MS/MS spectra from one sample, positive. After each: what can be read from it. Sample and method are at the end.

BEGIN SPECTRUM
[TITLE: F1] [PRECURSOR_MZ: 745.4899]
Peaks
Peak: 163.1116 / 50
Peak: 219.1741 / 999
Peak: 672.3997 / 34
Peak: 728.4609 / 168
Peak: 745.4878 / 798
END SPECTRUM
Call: Tentatively CC(C)(C)c1cc(Cn2c(=O)n(Cc3cc(C(C)(C)C)c(O)c(C(C)(C)C)c3)c(=O)n(Cc3cc(C(C)(C)C)c(O)c(C(C)(C)C)c3)c2=O)ccc1O (C44H61N3O6, [M+NH4]+). Class: Benzene and substituted derivatives. (p = 0.67). Eluted at 4.2 min.
Peaks:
163.1116 = C11H15O+
219.1741 = C15H23O+
728.4609 = C44H62N3O6+ (NH3 lost)
745.4878 = precursor
Possible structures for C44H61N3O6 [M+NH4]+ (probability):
67% CC(C)(C)c1cc(Cn2c(=O)n(Cc3cc(C(C)(C)C)c(O)c(C(C)(C)C)c3)c(=O)n(Cc3cc(C(C)(C)C)c(O)c(C(C)(C)C)c3)c2=O)ccc1O
33% not listed

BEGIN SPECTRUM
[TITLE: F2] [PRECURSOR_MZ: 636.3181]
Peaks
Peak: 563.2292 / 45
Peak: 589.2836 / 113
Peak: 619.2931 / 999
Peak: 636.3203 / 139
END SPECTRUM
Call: Precursor loses NH3 to 619.2931. No confident formula. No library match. Eluted at 4.3 min.

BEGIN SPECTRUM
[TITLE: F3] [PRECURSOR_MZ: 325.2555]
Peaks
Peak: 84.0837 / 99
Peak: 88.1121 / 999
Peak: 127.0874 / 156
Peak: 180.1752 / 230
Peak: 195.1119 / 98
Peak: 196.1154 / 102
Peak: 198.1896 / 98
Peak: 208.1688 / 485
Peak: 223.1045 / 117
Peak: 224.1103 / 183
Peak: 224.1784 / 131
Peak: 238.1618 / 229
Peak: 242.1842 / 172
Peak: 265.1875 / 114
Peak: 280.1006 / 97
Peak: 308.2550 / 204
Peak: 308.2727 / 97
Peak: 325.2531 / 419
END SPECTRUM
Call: Small ions: 88.1121 C5H14N+. No confident formula. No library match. Eluted at 4.3 min.

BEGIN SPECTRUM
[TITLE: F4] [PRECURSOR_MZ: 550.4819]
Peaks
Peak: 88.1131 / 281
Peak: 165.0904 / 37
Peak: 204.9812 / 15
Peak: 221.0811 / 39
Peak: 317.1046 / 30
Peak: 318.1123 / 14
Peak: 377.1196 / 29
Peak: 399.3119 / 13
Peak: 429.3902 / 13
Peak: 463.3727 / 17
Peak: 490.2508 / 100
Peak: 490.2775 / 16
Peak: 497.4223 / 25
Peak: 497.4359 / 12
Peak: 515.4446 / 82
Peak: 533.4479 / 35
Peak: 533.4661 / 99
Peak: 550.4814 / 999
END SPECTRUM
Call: Precursor loses H2O + NH3 to 515.4446. Small ions: 88.1131 C5H14N+. No confident formula. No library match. Eluted at 4.3 min.

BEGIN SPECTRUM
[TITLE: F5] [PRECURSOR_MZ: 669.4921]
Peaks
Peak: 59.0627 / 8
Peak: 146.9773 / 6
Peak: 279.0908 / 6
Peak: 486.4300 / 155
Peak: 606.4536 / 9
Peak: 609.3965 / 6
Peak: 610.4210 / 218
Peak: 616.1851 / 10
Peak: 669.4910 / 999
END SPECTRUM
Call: A weak lead: SM 30:1;O2, C35H71N2O6P, [M+Na]+. (p = 0.53). Eluted at 4.3 min.
Peaks:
610.4210 = C32H62NNaO6P+ (C3H9N lost)
669.4910 = precursor

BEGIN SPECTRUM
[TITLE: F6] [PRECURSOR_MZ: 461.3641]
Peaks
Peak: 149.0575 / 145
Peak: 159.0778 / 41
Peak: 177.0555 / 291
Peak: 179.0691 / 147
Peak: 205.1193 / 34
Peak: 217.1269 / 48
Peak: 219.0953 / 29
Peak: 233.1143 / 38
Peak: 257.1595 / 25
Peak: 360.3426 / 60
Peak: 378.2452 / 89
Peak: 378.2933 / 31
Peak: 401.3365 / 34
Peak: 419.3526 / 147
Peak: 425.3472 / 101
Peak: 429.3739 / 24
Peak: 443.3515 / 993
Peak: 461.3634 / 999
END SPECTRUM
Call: Ion C29H49O4+, likely [M+H]+ of C29H48O4; structure open. This scan alone may not settle the call. (p = 0.72). Eluted at 4.4 min.
Peaks:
177.0555 = C10H9O3+
419.3526 = C27H47O3+ (C2H2O lost)
443.3515 = C29H47O3+ (H2O lost)
461.3634 = precursor

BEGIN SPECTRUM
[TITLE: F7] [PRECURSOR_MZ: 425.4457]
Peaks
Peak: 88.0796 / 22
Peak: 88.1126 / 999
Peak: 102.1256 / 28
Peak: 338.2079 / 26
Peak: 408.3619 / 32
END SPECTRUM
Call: Small ions: 88.1126 C5H14N+. Candidate ion formulas, none certain: C27H57N2O+ 0.27. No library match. Eluted at 4.5 min.

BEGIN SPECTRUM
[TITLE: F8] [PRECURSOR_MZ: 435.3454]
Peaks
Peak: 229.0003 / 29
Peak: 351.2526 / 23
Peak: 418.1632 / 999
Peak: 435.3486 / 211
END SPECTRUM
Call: Tentative composition C27H47O4+. This scan alone may not settle the call. Some main peaks are unassigned, so the spectrum may be mixed. Eluted at 4.5 min.

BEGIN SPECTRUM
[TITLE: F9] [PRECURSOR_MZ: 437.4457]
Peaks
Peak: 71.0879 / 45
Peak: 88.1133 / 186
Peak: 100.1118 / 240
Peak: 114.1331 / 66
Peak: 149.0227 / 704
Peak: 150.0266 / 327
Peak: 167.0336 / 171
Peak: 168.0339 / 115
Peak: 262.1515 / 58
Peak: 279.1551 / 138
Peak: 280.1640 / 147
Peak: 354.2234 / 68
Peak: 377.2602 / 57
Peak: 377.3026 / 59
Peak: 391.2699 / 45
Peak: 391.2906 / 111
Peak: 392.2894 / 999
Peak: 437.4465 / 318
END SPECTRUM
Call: Tentative composition C28H57N2O+. This scan alone may not settle the call. Eluted at 4.5 min.

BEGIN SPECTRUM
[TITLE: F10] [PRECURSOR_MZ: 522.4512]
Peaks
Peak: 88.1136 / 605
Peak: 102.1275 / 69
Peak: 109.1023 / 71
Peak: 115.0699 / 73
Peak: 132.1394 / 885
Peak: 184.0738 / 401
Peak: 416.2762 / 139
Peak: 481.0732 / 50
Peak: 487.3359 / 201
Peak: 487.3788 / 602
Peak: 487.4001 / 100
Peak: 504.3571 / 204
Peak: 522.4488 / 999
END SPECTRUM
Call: Small ions: 132.1394 C7H18NO+, 102.1275 C6H16N+. No confident formula. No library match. Eluted at 4.5 min.

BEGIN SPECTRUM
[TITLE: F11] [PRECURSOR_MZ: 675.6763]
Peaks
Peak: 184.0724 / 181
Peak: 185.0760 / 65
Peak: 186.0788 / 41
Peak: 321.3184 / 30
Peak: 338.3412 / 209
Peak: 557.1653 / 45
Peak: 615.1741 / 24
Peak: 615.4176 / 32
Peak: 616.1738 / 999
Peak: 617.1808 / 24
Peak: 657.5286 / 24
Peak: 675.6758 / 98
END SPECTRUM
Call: The ion is C44H87N2O2+. This scan alone may not settle the call. Some main peaks are unassigned, so the spectrum may be mixed. Eluted at 4.5 min.

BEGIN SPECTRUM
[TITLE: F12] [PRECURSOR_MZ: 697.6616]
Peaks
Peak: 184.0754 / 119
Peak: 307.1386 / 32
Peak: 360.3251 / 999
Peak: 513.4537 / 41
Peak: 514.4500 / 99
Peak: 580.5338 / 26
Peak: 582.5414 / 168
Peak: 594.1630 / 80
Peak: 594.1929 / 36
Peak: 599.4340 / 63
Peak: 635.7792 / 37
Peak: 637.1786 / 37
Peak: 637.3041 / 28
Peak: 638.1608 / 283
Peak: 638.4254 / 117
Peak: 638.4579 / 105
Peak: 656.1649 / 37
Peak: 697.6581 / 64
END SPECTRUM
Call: Probably FA 22:1 amide, C22H43NO, as [2M+Na]+. Another ion of the same compound would help confirm this. (p = 0.78). Eluted at 4.5 min.

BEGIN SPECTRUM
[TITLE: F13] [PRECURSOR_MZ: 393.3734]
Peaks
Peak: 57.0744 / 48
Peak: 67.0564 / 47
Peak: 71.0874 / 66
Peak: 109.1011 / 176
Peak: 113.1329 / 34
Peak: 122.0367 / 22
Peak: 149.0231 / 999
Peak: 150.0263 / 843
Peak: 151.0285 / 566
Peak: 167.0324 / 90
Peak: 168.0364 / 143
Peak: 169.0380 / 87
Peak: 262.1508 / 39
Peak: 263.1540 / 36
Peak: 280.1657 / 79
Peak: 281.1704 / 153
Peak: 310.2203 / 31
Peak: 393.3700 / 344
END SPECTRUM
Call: Tentative composition C26H49O2+. Another ion of the same compound would help confirm this. Some main peaks are unassigned, so the spectrum may be mixed. Eluted at 4.5 min.

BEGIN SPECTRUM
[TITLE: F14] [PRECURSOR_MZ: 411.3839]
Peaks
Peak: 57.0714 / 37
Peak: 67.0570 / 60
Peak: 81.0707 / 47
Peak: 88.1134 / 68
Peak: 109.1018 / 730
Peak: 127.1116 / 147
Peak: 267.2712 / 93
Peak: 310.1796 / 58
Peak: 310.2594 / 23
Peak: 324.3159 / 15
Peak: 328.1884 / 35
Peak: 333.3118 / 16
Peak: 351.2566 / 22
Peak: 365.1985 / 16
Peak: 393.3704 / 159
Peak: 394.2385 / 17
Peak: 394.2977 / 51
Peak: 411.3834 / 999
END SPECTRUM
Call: Tentative composition C26H51O3+. This scan alone may not settle the call. (p = 0.73). Eluted at 4.5 min.
Peaks:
81.0707 = C6H9+
109.1018 = C8H13+
127.1116 = C8H15O+
411.3834 = precursor

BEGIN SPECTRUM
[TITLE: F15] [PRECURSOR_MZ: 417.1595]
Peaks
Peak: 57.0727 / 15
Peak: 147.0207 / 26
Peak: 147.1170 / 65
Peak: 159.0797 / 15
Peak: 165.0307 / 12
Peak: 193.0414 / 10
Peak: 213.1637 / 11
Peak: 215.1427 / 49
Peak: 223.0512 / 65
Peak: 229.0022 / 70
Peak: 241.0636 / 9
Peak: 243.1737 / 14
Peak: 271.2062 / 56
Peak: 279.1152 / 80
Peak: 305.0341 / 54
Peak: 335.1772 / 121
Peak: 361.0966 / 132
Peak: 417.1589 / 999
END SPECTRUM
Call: Tentatively CC(C)(C)c1ccc(OP2OCC3(COP(O)OC3)CO2)c(C(C)(C)C)c1 (C19H30O6P2, [M+H]+). Class: Benzene and substituted derivatives. (p = 0.66). Eluted at 4.5 min.
Peaks:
147.0207 = C5H8O3P+
147.1170 = C11H15+
213.1637 = C16H21+
215.1427 = C15H19O+
223.0512 = C11H12O3P+
229.0022 = C5H11O6P2+
243.1737 = C17H23O+
279.1152 = C15H20O3P+
305.0341 = C11H15O6P2+
335.1772 = C19H28O3P+ (H3O3P lost)
361.0966 = C15H23O6P2+ (C4H8 lost)
417.1589 = precursor
Possible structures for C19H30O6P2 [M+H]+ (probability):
66% CC(C)(C)c1ccc(OP2OCC3(COP(O)OC3)CO2)c(C(C)(C)C)c1
34% not listed

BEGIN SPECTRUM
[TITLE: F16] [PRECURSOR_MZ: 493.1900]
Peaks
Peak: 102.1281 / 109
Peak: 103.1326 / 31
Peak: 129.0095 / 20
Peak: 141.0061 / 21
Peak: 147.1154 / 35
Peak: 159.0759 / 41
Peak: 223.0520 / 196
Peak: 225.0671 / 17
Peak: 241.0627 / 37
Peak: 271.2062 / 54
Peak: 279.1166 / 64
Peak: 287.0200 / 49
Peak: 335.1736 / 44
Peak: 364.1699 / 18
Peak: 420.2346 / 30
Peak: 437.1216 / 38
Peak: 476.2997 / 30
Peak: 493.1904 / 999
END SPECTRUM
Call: Small ions: 159.0759 C6H11N2O3+, 102.1281 C6H16N+. No confident formula. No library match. Eluted at 4.6 min.

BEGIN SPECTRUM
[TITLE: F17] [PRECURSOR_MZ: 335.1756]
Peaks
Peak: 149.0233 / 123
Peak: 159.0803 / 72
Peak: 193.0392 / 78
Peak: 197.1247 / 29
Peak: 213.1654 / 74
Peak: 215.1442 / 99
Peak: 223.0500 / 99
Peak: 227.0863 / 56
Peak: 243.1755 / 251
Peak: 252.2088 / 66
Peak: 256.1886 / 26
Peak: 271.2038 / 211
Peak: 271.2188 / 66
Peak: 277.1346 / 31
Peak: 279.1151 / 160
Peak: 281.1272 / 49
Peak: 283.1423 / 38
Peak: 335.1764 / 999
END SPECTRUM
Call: Tentative composition C19H28O3P+. Possibly formed in the source. Eluted at 4.6 min.

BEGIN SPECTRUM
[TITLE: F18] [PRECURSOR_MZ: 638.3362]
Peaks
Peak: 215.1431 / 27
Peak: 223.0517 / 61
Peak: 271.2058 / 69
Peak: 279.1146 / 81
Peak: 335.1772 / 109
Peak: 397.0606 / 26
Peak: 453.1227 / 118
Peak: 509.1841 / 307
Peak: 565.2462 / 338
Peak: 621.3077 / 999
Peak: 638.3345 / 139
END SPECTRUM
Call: Tentative composition C33H54NO7P2+. Eluted at 4.6 min.

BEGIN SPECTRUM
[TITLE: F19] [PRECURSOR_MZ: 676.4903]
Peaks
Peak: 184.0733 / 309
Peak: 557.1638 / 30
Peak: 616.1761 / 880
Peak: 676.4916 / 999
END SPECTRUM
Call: The ion is C36H71NO8P+. Eluted at 4.6 min.

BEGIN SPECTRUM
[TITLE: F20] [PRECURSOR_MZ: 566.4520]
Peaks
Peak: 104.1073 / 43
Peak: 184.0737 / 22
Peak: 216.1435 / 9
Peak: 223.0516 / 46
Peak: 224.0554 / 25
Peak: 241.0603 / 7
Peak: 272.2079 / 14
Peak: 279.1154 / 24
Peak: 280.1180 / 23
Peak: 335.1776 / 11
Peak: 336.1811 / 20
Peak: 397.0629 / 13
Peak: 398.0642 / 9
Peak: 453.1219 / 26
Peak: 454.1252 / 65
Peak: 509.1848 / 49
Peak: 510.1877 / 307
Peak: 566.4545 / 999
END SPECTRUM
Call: Tentative composition C30H65NO6P+. Eluted at 4.6 min.

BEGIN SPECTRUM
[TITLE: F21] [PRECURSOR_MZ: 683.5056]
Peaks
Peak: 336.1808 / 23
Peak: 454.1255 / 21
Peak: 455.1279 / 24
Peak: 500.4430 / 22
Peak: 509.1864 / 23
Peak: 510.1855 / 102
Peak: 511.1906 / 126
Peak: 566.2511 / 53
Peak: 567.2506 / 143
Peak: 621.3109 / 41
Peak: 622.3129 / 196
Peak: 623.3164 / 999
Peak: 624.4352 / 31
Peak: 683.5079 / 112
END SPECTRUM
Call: Tentative composition C36H73N2NaO6P+. Some main peaks are unassigned, so the spectrum may be mixed. Eluted at 4.7 min.

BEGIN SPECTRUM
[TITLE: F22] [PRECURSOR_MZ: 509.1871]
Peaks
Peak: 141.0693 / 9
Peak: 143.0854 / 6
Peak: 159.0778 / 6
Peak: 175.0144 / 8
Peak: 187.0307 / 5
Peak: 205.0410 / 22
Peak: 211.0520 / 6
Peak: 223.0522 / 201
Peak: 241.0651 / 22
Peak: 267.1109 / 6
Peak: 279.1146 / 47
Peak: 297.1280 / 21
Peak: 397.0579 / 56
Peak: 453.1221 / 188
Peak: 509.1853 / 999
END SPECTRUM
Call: Likely metal adduct ion. (p = 0.66). Eluted at 4.7 min.

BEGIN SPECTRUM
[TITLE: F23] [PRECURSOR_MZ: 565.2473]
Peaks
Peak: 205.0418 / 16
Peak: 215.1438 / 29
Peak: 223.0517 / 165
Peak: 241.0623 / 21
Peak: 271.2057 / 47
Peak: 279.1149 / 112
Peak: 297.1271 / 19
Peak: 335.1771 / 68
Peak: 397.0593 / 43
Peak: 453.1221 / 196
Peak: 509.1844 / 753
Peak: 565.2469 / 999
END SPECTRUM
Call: Tentative composition C29H43O7P2+. (p = 0.58). Eluted at 4.7 min.
Peaks:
223.0517 = C11H12O3P+
271.2057 = C19H27O+
279.1149 = C15H20O3P+
397.0593 = C17H19O7P2+
453.1221 = C21H27O7P2+
509.1844 = C25H35O7P2+ (C4H8 lost)
565.2469 = precursor

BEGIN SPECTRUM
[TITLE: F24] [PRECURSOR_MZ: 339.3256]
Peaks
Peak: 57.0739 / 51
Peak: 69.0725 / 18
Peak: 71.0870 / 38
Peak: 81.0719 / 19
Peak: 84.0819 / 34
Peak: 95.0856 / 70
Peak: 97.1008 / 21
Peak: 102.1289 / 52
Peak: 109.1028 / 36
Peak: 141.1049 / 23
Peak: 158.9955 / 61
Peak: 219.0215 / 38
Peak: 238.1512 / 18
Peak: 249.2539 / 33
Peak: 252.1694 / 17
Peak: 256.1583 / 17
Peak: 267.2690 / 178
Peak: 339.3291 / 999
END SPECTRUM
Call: Small ions: 97.1008 C7H13+, 95.0856 C7H11+. No confident formula. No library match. Eluted at 4.8 min.

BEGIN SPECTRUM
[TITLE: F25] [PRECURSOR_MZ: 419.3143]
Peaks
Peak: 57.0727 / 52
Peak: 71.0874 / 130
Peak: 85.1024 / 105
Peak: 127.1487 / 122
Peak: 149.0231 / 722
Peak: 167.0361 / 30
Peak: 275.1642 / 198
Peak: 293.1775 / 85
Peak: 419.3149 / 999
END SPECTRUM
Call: Likely Diisononyl phthalate, CC(C)CCCCCCOC(=O)c1ccccc1C(=O)OCCCCCCC(C)C or a close isomer (C26H42O4, [M+H]+). Class: Benzene and substituted derivatives. (p = 0.76). Eluted at 4.8 min.
Peaks:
127.1487 = C9H19+
149.0231 = C8H5O3+
275.1642 = C17H23O3+
419.3149 = precursor
Possible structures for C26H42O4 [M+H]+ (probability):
76% Diisononyl phthalate, CC(C)CCCCCCOC(=O)c1ccccc1C(=O)OCCCCCCC(C)C
8% Bis(3,5,5-trimethylhexyl) phthalate, CC(CCOC(=O)c1ccccc1C(=O)OCCC(C)CC(C)(C)C)CC(C)(C)C
16% not listed

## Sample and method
Sample origin: Homo sapiens
Run details: material: plasma; clinical group: healthy control; method: reversed-phase LC-MS, positive mode, QTOF; treatment: rest
Dataset: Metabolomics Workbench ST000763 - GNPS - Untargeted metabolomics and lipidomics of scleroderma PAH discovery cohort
